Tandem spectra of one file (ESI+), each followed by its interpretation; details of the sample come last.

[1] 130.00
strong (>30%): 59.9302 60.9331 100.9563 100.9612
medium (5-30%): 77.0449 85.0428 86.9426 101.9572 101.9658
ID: Reads as inorganic or metal-containing ion. This scan alone may not settle the call. (p = 0.78). Retention 17.3 min.

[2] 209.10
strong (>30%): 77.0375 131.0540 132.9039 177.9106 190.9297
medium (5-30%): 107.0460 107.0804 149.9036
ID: Reads as inorganic or metal-containing ion. This scan alone may not settle the call. (p = 0.78). Retention 17.3 min.

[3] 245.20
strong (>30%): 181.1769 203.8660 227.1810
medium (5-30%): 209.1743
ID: Reads as inorganic or metal-containing ion. This scan alone may not settle the call. (p = 0.78). Retention 17.3 min.

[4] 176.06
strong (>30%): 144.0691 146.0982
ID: Reads as inorganic or metal-containing ion. This scan alone may not settle the call. (p = 0.78). Retention 17.3 min.

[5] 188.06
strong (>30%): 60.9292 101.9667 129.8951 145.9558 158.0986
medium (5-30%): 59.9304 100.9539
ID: Reads as inorganic or metal-containing ion. This scan alone may not settle the call. (p = 0.78). Retention 17.3 min.

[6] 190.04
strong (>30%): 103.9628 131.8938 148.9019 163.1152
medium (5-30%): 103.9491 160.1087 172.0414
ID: Reads as inorganic or metal-containing ion. This scan alone may not settle the call. (p = 0.78). Retention 17.3 min.

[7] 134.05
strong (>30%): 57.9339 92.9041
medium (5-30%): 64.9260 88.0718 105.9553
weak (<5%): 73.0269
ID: Reads as inorganic or metal-containing ion. (p = 0.80). Retention 17.3 min.

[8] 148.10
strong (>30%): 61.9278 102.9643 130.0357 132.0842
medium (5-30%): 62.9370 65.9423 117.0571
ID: Reads as inorganic or metal-containing ion. This scan alone may not settle the call. (p = 0.78). Retention 17.3 min.

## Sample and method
Acquired on: ABI Sciex 5600 TripleTOF
Run type: standard
Run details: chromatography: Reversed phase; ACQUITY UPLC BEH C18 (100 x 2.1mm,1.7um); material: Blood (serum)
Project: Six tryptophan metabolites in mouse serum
